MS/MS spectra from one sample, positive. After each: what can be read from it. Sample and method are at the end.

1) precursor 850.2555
(223.0459) 252 | (281.0382) 89 | (284.9963) 183 C6H7NO12+• | (299.0495) 367 | (341.0078) 112 | (355.0607) 999 | (356.0610) 336 C14H14NO10+ | (357.0594) 204 C18H13O8+ | (359.0193) 357 | (360.0206) 100 | (371.0925) 324 C23H15O5+ | (372.0942) 118 | (429.0824) 216 C21H17O10+ | (430.0833) 92
Result: Best ion formula, uncertain: C42H44NO18+. Another ion of the same compound would help confirm this. RT = 452 s

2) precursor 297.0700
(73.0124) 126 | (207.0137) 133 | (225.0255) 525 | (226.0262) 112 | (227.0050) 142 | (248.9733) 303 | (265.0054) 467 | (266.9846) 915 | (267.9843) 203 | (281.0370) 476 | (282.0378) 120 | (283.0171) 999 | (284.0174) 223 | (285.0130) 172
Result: Reads as metal adduct ion. RT = 319 s

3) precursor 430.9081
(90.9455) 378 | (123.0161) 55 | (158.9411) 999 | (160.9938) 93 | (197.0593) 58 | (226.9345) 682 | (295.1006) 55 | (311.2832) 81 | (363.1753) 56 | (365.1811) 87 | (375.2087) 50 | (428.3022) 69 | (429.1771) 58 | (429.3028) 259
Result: Reads as inorganic or metal-containing ion. RT = 537 s

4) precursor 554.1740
(207.0137) 159 | (223.0459) 870 | (224.0465) 194 | (225.0258) 708 | (226.0258) 150 C10H9ClNO3+ | (266.9841) 230 | (281.0372) 278 | (284.9964) 583 | (285.9975) 177 | (299.0491) 811 | (300.0496) 241 | (355.0602) 999 | (356.0609) 366 | (357.0582) 195
Result: Best ion formula, uncertain: C26H29ClN7O3S+. Another ion of the same compound would help confirm this. RT = 373 s

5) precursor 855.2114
(223.0451) 32 C7H11O8+ | (284.9958) 29 | (299.0490) 51 | (300.0491) 27 | (301.0468) 26 C17H10NaO4+ | (355.0598) 129 | (356.0619) 77 | (357.0579) 88 C16H14NaO8+ | (358.0603) 26 | (359.0191) 43 | (360.0201) 31 | (361.0161) 30 C14H10NaO10+ | (371.0925) 36 C23H15O5+ | (855.2110) 999 precursor
Result: Best ion formula, uncertain: C42H40NaO18+. This scan alone may not settle the call. RT = 453 s

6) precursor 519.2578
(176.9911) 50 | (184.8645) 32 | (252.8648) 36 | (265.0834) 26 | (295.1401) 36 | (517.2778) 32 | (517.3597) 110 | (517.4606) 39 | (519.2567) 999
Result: Best ion formula, uncertain: C27H34F3N4O3+. This scan alone may not settle the call. RT = 470 s

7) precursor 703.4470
(90.9458) 49 | (158.9397) 54 | (226.9328) 35 | (439.1967) 172 | (495.2625) 907 C28H41NaO4P+ | (496.2678) 70 | (551.3260) 999 C32H49NaO4P+ | (552.3250) 97 | (607.3901) 691 | (608.3981) 40 | (663.4555) 630 C42H64O4P+ | (664.4519) 47 | (700.5847) 54 | (701.4189) 45
Result: Best ion formula, uncertain: C42H65NaO5P+. RT = 509 s

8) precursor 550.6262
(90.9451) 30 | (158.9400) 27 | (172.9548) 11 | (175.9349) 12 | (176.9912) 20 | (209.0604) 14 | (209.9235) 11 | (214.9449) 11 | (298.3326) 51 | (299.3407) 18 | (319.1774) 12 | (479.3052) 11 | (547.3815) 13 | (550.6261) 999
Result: Reads as inorganic or metal-containing ion. This scan alone may not settle the call. RT = 519 s

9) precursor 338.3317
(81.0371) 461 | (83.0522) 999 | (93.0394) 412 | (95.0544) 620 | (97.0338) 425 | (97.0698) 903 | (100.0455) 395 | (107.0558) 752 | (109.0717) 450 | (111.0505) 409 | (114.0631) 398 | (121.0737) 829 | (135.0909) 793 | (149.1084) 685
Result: No confident match or formula. RT = 409 s

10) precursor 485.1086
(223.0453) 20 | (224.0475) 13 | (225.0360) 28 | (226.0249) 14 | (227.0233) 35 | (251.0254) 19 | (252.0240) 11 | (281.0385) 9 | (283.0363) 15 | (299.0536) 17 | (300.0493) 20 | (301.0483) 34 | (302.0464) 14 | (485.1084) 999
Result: Reads as siloxane background ion. This scan alone may not settle the call. RT = 346 s

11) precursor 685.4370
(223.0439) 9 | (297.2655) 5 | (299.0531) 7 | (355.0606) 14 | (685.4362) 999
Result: Best ion formula, uncertain: C37H67O7P2+. This scan alone may not settle the call. RT = 445 s

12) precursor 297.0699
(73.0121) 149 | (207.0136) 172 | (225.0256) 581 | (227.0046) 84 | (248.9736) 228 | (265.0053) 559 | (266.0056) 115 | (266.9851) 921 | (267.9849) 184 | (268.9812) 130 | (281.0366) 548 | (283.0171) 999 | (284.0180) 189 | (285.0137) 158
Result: Reads as metal adduct ion. RT = 347 s

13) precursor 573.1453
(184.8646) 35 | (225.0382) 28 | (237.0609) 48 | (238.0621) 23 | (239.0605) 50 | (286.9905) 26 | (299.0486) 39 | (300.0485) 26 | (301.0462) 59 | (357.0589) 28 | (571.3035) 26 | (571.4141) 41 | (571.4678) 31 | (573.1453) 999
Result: Unassigned. RT = 406 s

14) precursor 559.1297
(223.0455) 36 | (224.0458) 20 | (225.0271) 32 | (227.0240) 28 | (283.0356) 15 | (284.9968) 23 | (286.9942) 29 C10H5ClN4NaO3+ | (299.0490) 26 | (300.0490) 20 | (301.0479) 42 | (355.0600) 18 | (356.0605) 21 | (357.0579) 48 | (559.1289) 999 precursor
Result: Best ion formula, uncertain: C26H25ClN6NaO3S+. This scan alone may not settle the call. RT = 374 s.
Chance of each structure for C26H25ClN6O3S [M+Na]+: N#CCCN(C1CCCC1)S(=O)(=O)c1ccc(Nc2ncc3c(n2)-c2ccc(Cl)cc2NC(=O)C3)cc1: 0.08 | [C-]#[N+]CCN(C1CCCC1)S(=O)(=O)c1ccc(Nc2ncc3c(n2)-c2ccc(Cl)cc2NC(=O)C3)cc1: 0.03 | something else: 0.89

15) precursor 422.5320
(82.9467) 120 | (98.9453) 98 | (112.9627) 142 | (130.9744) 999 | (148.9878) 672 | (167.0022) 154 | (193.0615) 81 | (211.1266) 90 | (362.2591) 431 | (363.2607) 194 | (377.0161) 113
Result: Reads as inorganic or metal-containing ion. This scan alone may not settle the call. RT = 316 s

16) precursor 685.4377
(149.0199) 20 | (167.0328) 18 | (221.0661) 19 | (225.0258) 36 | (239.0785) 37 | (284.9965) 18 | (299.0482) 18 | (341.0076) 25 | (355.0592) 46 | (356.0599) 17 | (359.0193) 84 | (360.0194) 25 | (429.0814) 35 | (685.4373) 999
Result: Best ion formula, uncertain: C42H63NaO4P+. Another ion of the same compound would help confirm this. RT = 531 s

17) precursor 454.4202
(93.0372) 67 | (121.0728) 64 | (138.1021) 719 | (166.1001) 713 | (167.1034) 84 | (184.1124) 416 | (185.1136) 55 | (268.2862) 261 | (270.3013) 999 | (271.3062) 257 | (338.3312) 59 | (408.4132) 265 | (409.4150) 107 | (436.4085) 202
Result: Precursor loses H2O to 436.4085, CH2O2 to 408.4132. RT = 406 s

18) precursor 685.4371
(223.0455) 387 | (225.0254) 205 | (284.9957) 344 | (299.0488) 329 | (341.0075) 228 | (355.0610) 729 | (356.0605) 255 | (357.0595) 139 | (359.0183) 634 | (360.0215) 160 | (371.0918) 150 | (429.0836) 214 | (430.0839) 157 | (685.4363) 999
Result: Best ion formula, uncertain: C42H63NaO4P+. Another ion of the same compound would help confirm this. Much of the strong signal is not assigned to this ion. RT = 410 s

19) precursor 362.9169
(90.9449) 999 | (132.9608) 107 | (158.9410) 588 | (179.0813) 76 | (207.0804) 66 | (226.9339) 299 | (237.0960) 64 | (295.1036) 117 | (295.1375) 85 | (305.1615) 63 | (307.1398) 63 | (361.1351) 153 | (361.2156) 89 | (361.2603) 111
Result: Reads as inorganic or metal-containing ion. RT = 529 s

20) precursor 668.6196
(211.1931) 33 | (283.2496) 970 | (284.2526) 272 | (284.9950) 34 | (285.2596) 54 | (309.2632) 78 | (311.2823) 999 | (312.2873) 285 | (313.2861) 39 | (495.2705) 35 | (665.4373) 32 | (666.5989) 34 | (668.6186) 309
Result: Best ion formula, uncertain: C41H82NO5+. This scan alone may not settle the call. RT = 389 s

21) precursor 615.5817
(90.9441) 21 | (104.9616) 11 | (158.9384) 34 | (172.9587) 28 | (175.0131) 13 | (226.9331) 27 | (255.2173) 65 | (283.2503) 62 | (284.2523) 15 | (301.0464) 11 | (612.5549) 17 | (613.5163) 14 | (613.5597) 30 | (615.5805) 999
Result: Reads as inorganic or metal-containing ion. RT = 536 s

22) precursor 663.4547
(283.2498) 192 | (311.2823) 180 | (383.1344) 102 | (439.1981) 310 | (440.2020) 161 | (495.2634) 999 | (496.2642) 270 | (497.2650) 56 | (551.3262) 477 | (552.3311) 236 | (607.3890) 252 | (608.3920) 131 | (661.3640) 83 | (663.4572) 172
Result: Composition C42H64O4P+; not identified further. This scan alone may not settle the call. RT = 510 s

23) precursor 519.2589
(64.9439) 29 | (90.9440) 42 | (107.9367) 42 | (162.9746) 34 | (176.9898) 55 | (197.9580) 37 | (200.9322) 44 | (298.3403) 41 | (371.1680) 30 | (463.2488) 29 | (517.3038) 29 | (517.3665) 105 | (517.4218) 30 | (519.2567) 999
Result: Best ion formula, uncertain: C26H40NaO9+. This scan alone may not settle the call. RT = 547 s

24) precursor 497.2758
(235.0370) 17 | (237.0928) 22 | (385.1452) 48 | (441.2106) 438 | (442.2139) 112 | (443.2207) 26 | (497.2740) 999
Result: Best ion formula, uncertain: C26H34N8NaO+. This scan alone may not settle the call. RT = 340 s

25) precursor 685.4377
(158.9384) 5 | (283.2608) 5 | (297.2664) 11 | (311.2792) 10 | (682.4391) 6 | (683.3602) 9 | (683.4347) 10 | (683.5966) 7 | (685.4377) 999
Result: Composition C42H63NaO4P+; not identified further. Another ion of the same compound would help confirm this. RT = 476 s

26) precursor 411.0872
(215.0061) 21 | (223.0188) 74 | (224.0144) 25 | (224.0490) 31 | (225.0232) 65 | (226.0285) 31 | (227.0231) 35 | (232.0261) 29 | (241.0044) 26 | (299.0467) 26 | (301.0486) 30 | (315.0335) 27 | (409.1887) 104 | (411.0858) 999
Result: Reads as inorganic or metal-containing ion. This scan alone may not settle the call. RT = 319 s

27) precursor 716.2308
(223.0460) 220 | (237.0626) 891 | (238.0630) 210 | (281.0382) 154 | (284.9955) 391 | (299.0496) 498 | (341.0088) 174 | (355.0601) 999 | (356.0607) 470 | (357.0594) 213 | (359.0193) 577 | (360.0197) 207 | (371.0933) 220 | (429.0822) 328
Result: Formula candidates: C33H38N3O15+ 0.24. RT = 450 s

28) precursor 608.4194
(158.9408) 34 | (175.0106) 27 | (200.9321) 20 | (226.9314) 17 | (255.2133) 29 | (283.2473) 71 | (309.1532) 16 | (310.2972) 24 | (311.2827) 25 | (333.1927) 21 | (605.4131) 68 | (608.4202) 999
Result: Best ion formula, uncertain: C31H64NO6P2+. This scan alone may not settle the call. RT = 475 s

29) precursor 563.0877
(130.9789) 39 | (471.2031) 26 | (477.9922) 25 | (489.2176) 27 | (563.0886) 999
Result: Reads as inorganic or metal-containing ion. This scan alone may not settle the call. RT = 309 s

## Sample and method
MS platform: impact HD
Sample: run type: pooled QC
Study: Human Skin Microbiome Isolates
MassIVE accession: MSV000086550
